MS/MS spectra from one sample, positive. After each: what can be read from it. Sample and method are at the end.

Spectrum(spectrumId=1, precursorMz=382.1985, charge="1+", mass=[201.1241, 182.0818, 173.1290, 165.0552, 136.0762, 87.0561, 86.0972, 84.0816, 70.0661, 60.0454], i=[6, 10, 100, 7, 9, 7, 22, 6, 5, 4], assignment=["C9H17N2O3+", "C9H12NO3+", "C8H17N2O2+", "C9H9O3+", "C8H10NO+", "C3H7N2O+", "C5H12N+", "C5H10N+", "C4H8N+", ""])
Call: Likely formula C18H27N3O6 ([M+H]+, ion C18H28N3O6+). Eluted at 9.1 min.
Candidates for C18H27N3O6 [M+H]+, with the chance of each: 0.30 Ser-Leu-Tyr, CC(C)CC(NC(=O)C(N)CO)C(=O)NC(Cc1ccc(O)cc1)C(=O)O; 0.12 Ser-Ile-Tyr, CCC(C)C(NC(=O)C(N)CO)C(=O)NC(Cc1ccc(O)cc1)C(=O)O; 0.58 not listed

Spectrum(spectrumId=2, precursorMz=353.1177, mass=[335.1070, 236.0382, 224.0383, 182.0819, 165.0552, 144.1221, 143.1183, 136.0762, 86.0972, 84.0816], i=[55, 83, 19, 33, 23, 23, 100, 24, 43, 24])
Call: Precursor loses H2O to 335.1070. Candidate ion formulas, none certain: C16H21N2O5S+ 0.81. The first would be C16H20N2O5S as [M+H]+. If C16H21N2O5S+: assigned ions: 335.1070 C16H19N2O4S+, 236.0382 C11H10NO3S+, 224.0383 C10H10NO3S+, 182.0819 C9H12NO3+, 165.0552 C9H9O3+, 143.1183 C7H15N2O+, 136.0762 C8H10NO+, 86.0972 C5H12N+, 84.0816 C5H10N+. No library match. Eluted at 9.1 min.

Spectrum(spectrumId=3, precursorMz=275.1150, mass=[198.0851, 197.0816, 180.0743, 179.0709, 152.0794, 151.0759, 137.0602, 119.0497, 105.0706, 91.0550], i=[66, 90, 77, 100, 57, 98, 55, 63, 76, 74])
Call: By mass alone: 105.0706 C8H9+, 91.0550 C7H7+. No formula scored well. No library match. Eluted at 9.1 min.

Spectrum(spectrumId=4, precursorMz=408.2143, mass=[295.1299, 233.1655, 200.1402, 148.0609, 136.0762, 120.0813, 116.0712, 86.0972, 84.0816, 70.0661], i=[34, 65, 12, 13, 20, 83, 21, 100, 14, 16], assignment=["C14H19N2O5+", "C14H21N2O+", "C9H18N3O2+", "C5H10NO4+", "C8H10NO+", "C8H10N+", "C5H10NO2+", "C5H12N+", "C5H10N+", "C4H8N+"])
Call: Likely formula C20H29N3O6 ([M+H]+, ion C20H30N3O6+). Likely class: Polypeptides. Eluted at 9.1 min.
Candidates for C20H29N3O6 [M+H]+, with the chance of each: 0.28 Leu-Phe-Glu, CC(C)CC(N)C(=O)NC(Cc1ccccc1)C(=O)NC(CCC(=O)O)C(=O)O; 0.17 Ile-Phe-Glu, CCC(C)C(N)C(=O)NC(Cc1ccccc1)C(=O)NC(CCC(=O)O)C(=O)O; 0.55 not listed

Spectrum(spectrumId=5, precursorMz=342.2397, mass=[342.2404, 249.0878, 229.1552, 199.1812, 134.0969, 116.0712, 114.0668, 86.0972, 84.0816, 70.0660], i=[36, 32, 65, 55, 41, 86, 40, 91, 35, 100], assignment=["precursor", "", "C11H21N2O3+", "C11H23N2O+", "C9H12N+", "C5H10NO2+", "C4H8N3O+", "C5H12N+", "C5H10N+", "C4H8N+"])
Call: Likely formula C17H31N3O4 ([M+H]+, ion C17H32N3O4+). Likely class: Carboxylic acids and derivatives. Eluted at 9.1 min.
Candidates for C17H31N3O4 [M+H]+, with the chance of each: 0.13 diprotin A, CCC(C)C(N)C(=O)N1CCCC1C(=O)NC(C(=O)O)C(C)CC; 0.05 Ile-Leu-Pro, CCC(C)C(N)C(=O)NC(CC(C)C)C(=O)N1CCCC1C(=O)O; 0.04 Ile-Ile-Pro, CCC(C)C(N)C(=O)NC(C(=O)N1CCCC1C(=O)O)C(C)CC; 0.78 not listed

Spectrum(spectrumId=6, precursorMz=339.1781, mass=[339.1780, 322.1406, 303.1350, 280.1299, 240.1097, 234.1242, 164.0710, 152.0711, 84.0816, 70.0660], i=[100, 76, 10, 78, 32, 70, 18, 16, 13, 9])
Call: By mass alone: 84.0816 C5H10N+, 70.0660 C4H8N+. No formula scored well. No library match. Eluted at 9.1 min.

Spectrum(spectrumId=7, precursorMz=394.2347, mass=[213.1606, 185.1656, 166.0618, 159.0771, 156.0773, 116.0712, 86.0972, 84.0816, 72.0817, 70.0661], i=[13, 71, 16, 12, 14, 15, 100, 18, 31, 23], assignment=["C11H21N2O2+", "C10H21N2O+", "C7H8N3O2+", "C6H11N2O3+", "C6H10N3O2+", "C5H10NO2+", "C5H12N+", "C5H10N+", "C4H10N+", "C4H8N+"])
Call: Likely formula C20H31N3O5 ([M+H]+, ion C20H32N3O5+). Likely class: Polypeptides. Eluted at 9.1 min.
Candidates for C20H31N3O5 [M+H]+, with the chance of each: 0.06 Ile-Val-Tyr, CCC(C)C(N)C(=O)NC(C(=O)NC(Cc1ccc(O)cc1)C(=O)O)C(C)C; 0.05 Val-Ile-Tyr, CCC(C)C(NC(=O)C(N)C(C)C)C(=O)NC(Cc1ccc(O)cc1)C(=O)O; 0.89 not listed

Spectrum(spectrumId=8, precursorMz=297.1087, mass=[226.0715, 208.0609, 191.1186, 178.0365, 166.0502, 120.0808, 120.0661, 84.0815, 74.0609, 70.0660], i=[9, 100, 4, 13, 5, 4, 10, 6, 3, 4], assignment=["C10H12NO5+ (C3H5NO lost)", "C10H10NO4+ (C3H7NO2 lost)", "", "C5H8NO6+", "C8H8NO3+", "C8H10N+", "C4H10NO3+", "C5H10N+", "", ""])
Call: Likely formula C13H16N2O6 ([M+H]+, ion C13H17N2O6+). Eluted at 9.1 min.

Spectrum(spectrumId=9, precursorMz=304.1660, mass=[287.1395, 259.1447, 170.0604, 159.0920, 144.0811, 132.0811, 130.0655, 116.0711, 84.0816, 72.0816], i=[65, 11, 22, 100, 41, 25, 19, 8, 4, 13], assignment=["C16H19N2O3+ (NH3 lost)", "C15H19N2O2+ (CH3NO lost)", "C11H8NO+", "C10H11N2+", "C10H10N+", "C9H10N+", "C9H8N+", "C5H10NO2+", "C5H10N+", "C4H10N+"])
Call: Likely tryptophylvaline, CC(C)C(NC(=O)C(N)Cc1c[nH]c2ccccc12)C(=O)O or a close isomer (C16H21N3O3, [M+H]+). Likely class: Carboxylic acids and derivatives. Eluted at 9.1 min.
Candidates for C16H21N3O3 [M+H]+, with the chance of each: 0.75 tryptophylvaline, CC(C)C(NC(=O)C(N)Cc1c[nH]c2ccccc12)C(=O)O; 0.25 not listed

Spectrum(spectrumId=10, precursorMz=380.2187, mass=[267.1346, 261.1606, 249.1241, 233.1654, 215.1396, 120.0812, 116.0711, 86.0971, 84.0815, 70.0660], i=[7, 7, 9, 92, 6, 97, 5, 100, 8, 9], assignment=["C13H19N2O4+", "C15H21N2O2+", "C13H17N2O3+", "C14H21N2O+", "C10H19N2O3+", "C8H10N+", "C5H10NO2+", "C5H12N+", "C5H10N+", "C4H8N+"])
Call: Tentatively Leu-Phe-Thr, CC(C)CC(N)C(=O)NC(Cc1ccccc1)C(=O)NC(C(=O)O)C(C)O or a related isomer (C19H29N3O5, [M+H]+). Likely class: Polypeptides. Eluted at 9.1 min.
Candidates for C19H29N3O5 [M+H]+, with the chance of each: 0.22 Ile-Phe-Thr, CCC(C)C(N)C(=O)NC(Cc1ccccc1)C(=O)NC(C(=O)O)C(C)O; 0.19 Leu-Phe-Thr, CC(C)CC(N)C(=O)NC(Cc1ccccc1)C(=O)NC(C(=O)O)C(C)O; 0.59 not listed

Spectrum(spectrumId=11, precursorMz=684.2131, charge="1+", mass=[279.0628, 277.1198, 252.0983, 221.0749, 193.0647, 189.1029, 186.0883, 177.0550, 120.0813, 70.0660], i=[45, 31, 33, 61, 69, 40, 38, 30, 100, 37], assignment=["", "", "C11H14N3O4+", "C11H13N2OS+", "C6H13N2O3S+", "C11H13N2O+", "C7H12N3O3+", "C10H9O3+", "C8H10N+", "C4H8N+"])
Call: Likely formula C27H37N7O10S2 ([M+H]+, ion C27H38N7O10S2+). Eluted at 9.1 min.
Candidates for C27H37N7O10S2 [M+H]+, with the chance of each: 0.13 CC1NC(=O)C(CC(N)=O)NC(=O)C(CCC(=O)O)NC(=O)C(Cc2ccccc2)NC(=O)C(N)CSSCC(C(=O)O)NC1=O (in silico); 0.87 not listed

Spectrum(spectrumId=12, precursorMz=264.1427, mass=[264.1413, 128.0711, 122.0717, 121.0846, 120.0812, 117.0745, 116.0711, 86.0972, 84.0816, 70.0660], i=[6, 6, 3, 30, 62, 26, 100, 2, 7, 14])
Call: By mass alone: 120.0812 C8H10N+, 116.0711 C5H10NO2+, 84.0816 C5H10N+, 70.0660 C4H8N+. No formula scored well. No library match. Eluted at 9.2 min.

Spectrum(spectrumId=13, precursorMz=394.1982, mass=[281.1138, 261.1602, 233.1650, 166.0615, 120.0812, 116.0711, 86.0971, 84.0815, 70.0660, 69.0707], i=[26, 6, 56, 6, 96, 4, 100, 3, 3, 3], assignment=["C13H17N2O5+", "C15H21N2O2+", "C14H21N2O+", "C7H8N3O2+", "C8H10N+", "", "C5H12N+", "", "", ""])
Call: Tentatively Ile-Phe-Asp, CCC(C)C(N)C(=O)NC(Cc1ccccc1)C(=O)NC(CC(=O)O)C(=O)O or a related isomer (C19H27N3O6, [M+H]+). Likely class: Carboxylic acids and derivatives. Eluted at 9.2 min.
Candidates for C19H27N3O6 [M+H]+, with the chance of each: 0.52 Ile-Phe-Asp, CCC(C)C(N)C(=O)NC(Cc1ccccc1)C(=O)NC(CC(=O)O)C(=O)O; 0.09 Leu-Phe-Asp, CC(C)CC(N)C(=O)NC(Cc1ccccc1)C(=O)NC(CC(=O)O)C(=O)O; 0.39 not listed

Spectrum(spectrumId=14, precursorMz=355.1507, mass=[355.1508, 292.1192, 213.1239, 141.1389, 130.0867, 128.0711, 124.1125, 84.0815, 72.0816, 70.0660], i=[20, 14, 100, 46, 10, 13, 60, 62, 19, 14], assignment=["precursor", "C15H18NO5+ (CH5NO2 lost)", "C10H17N2O3+", "C8H17N2+", "C6H12NO2+", "C6H10NO2+", "C8H14N+", "C5H10N+", "C4H10N+", "C4H8N+"])
Call: Ion formula probably C16H23N2O7+. This ion alone may not settle the call. Eluted at 9.2 min.

Spectrum(spectrumId=15, precursorMz=337.1401, mass=[320.1139, 249.0401, 234.1243, 221.0451, 205.0503, 203.0346, 89.1081, 84.0816, 72.0817, 70.0661], i=[22, 22, 90, 100, 39, 46, 26, 24, 39, 23], assignment=["C16H18NO6+ (NH3 lost)", "C12H9O6+ (C4H12N2 lost)", "", "C11H9O5+", "C11H9O4+", "C11H7O4+", "C4H13N2+", "C5H10N+", "C4H10N+", "C4H8N+"])
Call: Likely formula C16H20N2O6 ([M+H]+, ion C16H21N2O6+). Eluted at 9.2 min.

Spectrum(spectrumId=16, precursorMz=311.1607, mass=[311.1618, 179.0769, 178.0730, 136.0398, 130.0869, 116.0712, 86.0973, 84.0816, 72.0817, 70.0661], i=[59, 33, 52, 100, 8, 12, 11, 27, 9, 14], assignment=["precursor", "", "", "C7H6NO2+", "C6H12NO2+", "C5H10NO2+", "C5H12N+", "C5H10N+", "C4H10N+", "C4H8N+"])
Call: Ion formula probably C15H23N2O5+. This spectrum alone may not be enough to confirm it. Eluted at 9.2 min.

Spectrum(spectrumId=17, precursorMz=408.1778, mass=[323.1978, 293.1143, 279.1347, 180.0775, 136.0761, 116.0711, 86.0972, 84.0816, 72.0817, 70.0660], i=[9, 13, 15, 7, 100, 75, 15, 10, 7, 21], assignment=["", "C14H17N2O5+", "C14H19N2O4+", "C8H10N3O2+", "C8H10NO+", "C5H10NO2+", "C5H12N+", "C5H10N+", "C4H10N+", "C4H8N+"])
Call: Tentatively Tyr-Glu-Pro, NC(Cc1ccc(O)cc1)C(=O)NC(CCC(=O)O)C(=O)N1CCCC1C(=O)O or a related isomer (C19H25N3O7, [M+H]+). Likely class: Carboxylic acids and derivatives. Eluted at 9.2 min.
Candidates for C19H25N3O7 [M+H]+, with the chance of each: 0.13 NC(CCC(=O)NC(Cc1ccc(O)cc1)C(=O)N1CCCC1C(=O)O)C(=O)O (in silico); 0.04 Tyr-Glu-Pro, NC(Cc1ccc(O)cc1)C(=O)NC(CCC(=O)O)C(=O)N1CCCC1C(=O)O; 0.83 not listed

Spectrum(spectrumId=18, precursorMz=447.1920, charge="1+", mass=[251.1395, 247.1113, 229.1004, 173.1277, 173.0925, 162.0223, 86.0971, 84.0815, 72.0816, 70.0659], i=[4, 21, 3, 7, 100, 10, 12, 3, 5, 51], assignment=["", "C10H19N2O3S+", "", "", "C7H13N2O3+", "C5H8NO3S+", "C5H12N+", "", "C4H10N+", "C4H8N+"])
Call: Ion formula probably C18H31N4O7S+. Eluted at 9.2 min.

Spectrum(spectrumId=19, precursorMz=411.2865, charge="1+", mass=[393.2764, 375.2653, 358.2384, 269.1545, 156.0772, 110.0719, 86.0972, 84.0816, 72.0817, 70.0660], i=[35, 98, 47, 58, 68, 50, 43, 70, 100, 96], assignment=["C22H37N2O4+ (H2O lost)", "C22H35N2O3+ (2 H2O lost)", "C22H32NO3+ (2 H2O + NH3 lost)", "", "", "", "C5H12N+", "C5H10N+", "C4H10N+", "C4H8N+"])
Call: Likely formula C22H38N2O5 ([M+H]+, ion C22H39N2O5+). Eluted at 9.2 min.

Spectrum(spectrumId=20, precursorMz=545.3102, mass=[311.1796, 310.1765, 299.0997, 236.1398, 213.1237, 195.1133, 126.0554, 123.0557, 116.0711, 86.0971], i=[3, 100, 5, 8, 52, 17, 9, 15, 9, 6], assignment=["", "", "C11H15N4O6+", "C12H18N3O2+", "C10H17N2O3+", "C10H15N2O2+", "C6H8NO2+", "C6H7N2O+", "C5H10NO2+", "C5H12N+"])
Call: Likely formula C27H40N6O6 ([M+H]+, ion C27H41N6O6+). Eluted at 9.2 min.

Spectrum(spectrumId=21, precursorMz=288.1810, charge="1+", mass=[288.1809, 252.1605, 149.0966, 126.0555, 98.0607, 86.0972, 86.0608, 84.0816, 72.0817, 70.0660], i=[59, 100, 29, 50, 81, 26, 24, 55, 22, 34], assignment=["precursor", "C14H22NO3+ (2 H2O lost)", "C10H13O+", "C6H8NO2+", "C5H8NO+", "C5H12N+", "C4H8NO+", "C5H10N+", "C4H10N+", "C4H8N+"])
Call: Likely formula C14H25NO5 ([M+H]+, ion C14H26NO5+). Eluted at 9.2 min.

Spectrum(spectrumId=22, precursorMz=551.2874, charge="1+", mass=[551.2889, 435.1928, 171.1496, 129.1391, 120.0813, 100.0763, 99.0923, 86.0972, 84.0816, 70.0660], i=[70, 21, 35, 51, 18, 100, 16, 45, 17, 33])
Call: By mass alone: 129.1391 C7H17N2+, 120.0813 C8H10N+, 100.0763 C5H10NO+, 99.0923 C5H11N2+, 86.0972 C5H12N+, 84.0816 C5H10N+, 70.0660 C4H8N+. Candidate ion formulas, none certain: C30H39N4O6+ 0.39. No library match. Eluted at 9.2 min.

Spectrum(spectrumId=23, precursorMz=282.0800, mass=[282.0799, 265.0977, 236.0741, 234.0765, 188.0710, 121.0848, 120.0812, 116.0710, 84.0815, 70.0660], i=[100, 6, 21, 22, 10, 3, 5, 3, 9, 4], assignment=["precursor", "", "C12H14NO2S+ (CH2O2 lost)", "C12H12NO4+ (CH4S lost)", "C11H10NO2+ (C2H6O2S lost)", "", "C8H10N+", "C5H10NO2+", "C5H10N+", "C4H8N+"])
Call: Ion formula probably C13H16NO4S+. Eluted at 9.2 min.

Spectrum(spectrumId=24, precursorMz=389.2403, mass=[233.1501, 203.1031, 142.0866, 130.0866, 129.1026, 128.0710, 98.0970, 86.0971, 84.0815, 74.0609], i=[20, 100, 32, 73, 15, 93, 22, 19, 94, 16], assignment=["C10H21N2O4+", "C8H15N2O4+", "C7H12NO2+", "C6H12NO2+", "C6H13N2O+", "C6H10NO2+", "C6H12N+", "C5H12N+", "C5H10N+", "C3H8NO+"])
Call: Ion formula probably C17H33N4O6+. Eluted at 9.2 min.

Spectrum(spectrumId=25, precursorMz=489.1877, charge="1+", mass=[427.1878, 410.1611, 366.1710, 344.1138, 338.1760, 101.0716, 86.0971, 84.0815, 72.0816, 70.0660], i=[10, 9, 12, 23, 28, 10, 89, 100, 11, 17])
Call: By mass alone: 101.0716 C4H9N2O+, 86.0971 C5H12N+, 84.0815 C5H10N+, 72.0816 C4H10N+, 70.0660 C4H8N+. Candidate ion formulas, none certain: C24H29N2O9+ 0.41. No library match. Eluted at 9.2 min.

Spectrum(spectrumId=26, precursorMz=314.0699, mass=[268.1381, 267.1349, 250.1271, 249.1239, 209.0273, 152.0572, 149.0061, 88.0401, 84.0816, 70.0660], i=[21, 30, 8, 12, 100, 19, 18, 13, 41, 10], assignment=["", "", "", "", "C10H9O3S+", "", "C8H5OS+", "C3H6NO2+", "C5H10N+", "C4H8N+"])
Call: Likely formula C13H15NO6S ([M+H]+, ion C13H16NO6S+). Eluted at 9.2 min.

Spectrum(spectrumId=27, precursorMz=326.0379, charge="1+", mass=[326.0380, 308.0273, 295.0200, 279.0249, 261.0318, 260.0242, 246.0448, 233.0367, 232.0291, 179.0706], i=[64, 100, 18, 15, 59, 28, 17, 49, 15, 13], assignment=["precursor", "C11H10N5O2S2+ (H2O lost)", "C10H9N5O2S2+•", "C10H9N5OS2+•", "C10H7N5O2S+•", "C10H6N5O2S+ (CH6OS lost)", "C10H8N5OS+ (CH4O2S lost)", "C9H7N5OS+•", "C9H6N5OS+ (C2H6O2S lost)", ""])
Call: Tentatively Urothion, CSc1c(C(O)CO)sc2nc3nc(N)[nH]c(=O)c3nc12 (C11H11N5O3S2, [M+H]+). Likely class: Pteridines and derivatives. Eluted at 9.2 min.
Candidates for C11H11N5O3S2 [M+H]+, with the chance of each: 0.59 Urothion, CSc1c(C(O)CO)sc2nc3nc(N)[nH]c(=O)c3nc12; 0.41 not listed

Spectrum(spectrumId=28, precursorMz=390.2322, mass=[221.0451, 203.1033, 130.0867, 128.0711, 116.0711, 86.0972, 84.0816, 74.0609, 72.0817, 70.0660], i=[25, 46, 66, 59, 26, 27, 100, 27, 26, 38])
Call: Likely formula C18H32N2O7 ([M+H]+, ion C18H33N2O7+). Likely class: Carboxylic acids and derivatives. The selected precursor is its M+1 isotope peak. Eluted at 9.3 min.

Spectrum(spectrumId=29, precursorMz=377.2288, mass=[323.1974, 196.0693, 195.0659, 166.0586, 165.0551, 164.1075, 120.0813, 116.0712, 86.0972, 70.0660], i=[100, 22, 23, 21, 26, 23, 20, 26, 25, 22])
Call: Precursor loses 3 H2O to 323.1974. By mass alone: 120.0813 C8H10N+, 116.0712 C5H10NO2+, 86.0972 C5H12N+, 70.0660 C4H8N+. Candidate ion formulas, none certain: C17H33N2O7+ 0.48. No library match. Eluted at 9.3 min.

Spectrum(spectrumId=30, precursorMz=410.1928, charge="1+", mass=[201.1239, 182.0818, 165.0552, 156.1025, 156.0772, 136.0761, 86.0972, 84.0816, 72.0817, 70.0660], i=[100, 9, 9, 7, 6, 12, 25, 6, 16, 11], assignment=["C9H17N2O3+", "C9H12NO3+", "C9H9O3+", "C8H14NO2+", "C6H10N3O2+", "C8H10NO+", "C5H12N+", "C5H10N+", "C4H10N+", "C4H8N+"])
Call: Tentatively Asp-Ile-Tyr, CCC(C)C(NC(=O)C(N)CC(=O)O)C(=O)NC(Cc1ccc(O)cc1)C(=O)O or a related isomer (C19H27N3O7, [M+H]+). Likely class: Polypeptides. Eluted at 9.3 min.
Candidates for C19H27N3O7 [M+H]+, with the chance of each: 0.32 Asp-Ile-Tyr, CCC(C)C(NC(=O)C(N)CC(=O)O)C(=O)NC(Cc1ccc(O)cc1)C(=O)O; 0.08 Asp-Leu-Tyr, CC(C)CC(NC(=O)C(N)CC(=O)O)C(=O)NC(Cc1ccc(O)cc1)C(=O)O; 0.60 not listed

Spectrum(spectrumId=31, precursorMz=540.2461, charge="1+", mass=[319.1300, 314.1509, 273.1243, 220.0611, 205.0978, 188.0711, 182.0819, 170.0605, 146.0605, 72.0817], i=[6, 19, 7, 12, 16, 100, 6, 7, 14, 8], assignment=["C16H19N2O5+", "C17H20N3O3+", "C15H17N2O3+", "C11H10NO4+", "C11H13N2O2+", "C11H10NO2+", "C9H12NO3+", "C11H8NO+", "C9H8NO+", "C4H10N+"])
Call: Ion formula probably C27H34N5O7+. Eluted at 9.3 min.

Spectrum(spectrumId=32, precursorMz=350.2078, charge="1+", mass=[233.1655, 207.1138, 203.1397, 123.0799, 120.0813, 116.0712, 86.0972, 84.0816, 72.0817, 70.0660], i=[36, 5, 9, 3, 100, 10, 56, 10, 4, 9], assignment=["C14H21N2O+", "C11H15N2O2+", "C9H19N2O3+", "", "C8H10N+", "C5H10NO2+", "C5H12N+", "C5H10N+", "", "C4H8N+"])
Call: Tentatively Phe-Ile-Ala, CCC(C)C(NC(=O)C(N)Cc1ccccc1)C(=O)NC(C)C(=O)O or a related isomer (C18H27N3O4, [M+H]+). Likely class: Polypeptides. Eluted at 9.3 min.
Candidates for C18H27N3O4 [M+H]+, with the chance of each: 0.06 Phe-Ile-Ala, CCC(C)C(NC(=O)C(N)Cc1ccccc1)C(=O)NC(C)C(=O)O; 0.06 Leu-Phe-Ala, CC(C)CC(N)C(=O)NC(Cc1ccccc1)C(=O)NC(C)C(=O)O; 0.04 Ile-Phe-Ala, CCC(C)C(N)C(=O)NC(Cc1ccccc1)C(=O)NC(C)C(=O)O; 0.03 Phe-Ala-Ile, CCC(C)C(NC(=O)C(C)NC(=O)C(N)Cc1ccccc1)C(=O)O; 0.81 not listed

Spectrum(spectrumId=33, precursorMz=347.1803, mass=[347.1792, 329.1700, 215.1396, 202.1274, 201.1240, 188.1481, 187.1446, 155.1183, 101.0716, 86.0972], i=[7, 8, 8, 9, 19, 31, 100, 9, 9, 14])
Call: Likely formula C18H23N3O4 ([M+H]+, ion C18H24N3O4+). The selected precursor is its M+1 isotope peak. Eluted at 9.3 min.

Spectrum(spectrumId=34, precursorMz=300.1921, mass=[283.1666, 229.1553, 169.0977, 141.1027, 130.0869, 116.0712, 86.0972, 84.0816, 72.0817, 70.0660], i=[10, 100, 38, 44, 4, 10, 13, 16, 5, 58], assignment=["C14H23N2O4+ (NH3 lost)", "C11H21N2O3+ (C3H5NO lost)", "C8H13N2O2+", "C7H13N2O+", "C6H12NO2+", "C5H10NO2+", "C5H12N+", "C5H10N+", "C4H10N+", "C4H8N+"])
Call: Tentatively Ala-Pro-Ile, CCC(C)C(NC(=O)C1CCCN1C(=O)C(C)N)C(=O)O or a related isomer (C14H25N3O4, [M+H]+). Eluted at 9.3 min.
Candidates for C14H25N3O4 [M+H]+, with the chance of each: 0.48 Ala-Pro-Ile, CCC(C)C(NC(=O)C1CCCN1C(=O)C(C)N)C(=O)O; 0.12 Ala-Pro-Leu, CC(C)CC(NC(=O)C1CCCN1C(=O)C(C)N)C(=O)O; 0.40 not listed

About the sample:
Organism or sample type: Mus musculus
Instrument: Q-Exactive
Study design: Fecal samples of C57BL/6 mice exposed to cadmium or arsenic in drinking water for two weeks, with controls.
Sample: time: 2 weeks exposure; medium: drinking water; method: nanoLC Q-Exactive positive DDA; strain: C57BL/6; material: feces
Title: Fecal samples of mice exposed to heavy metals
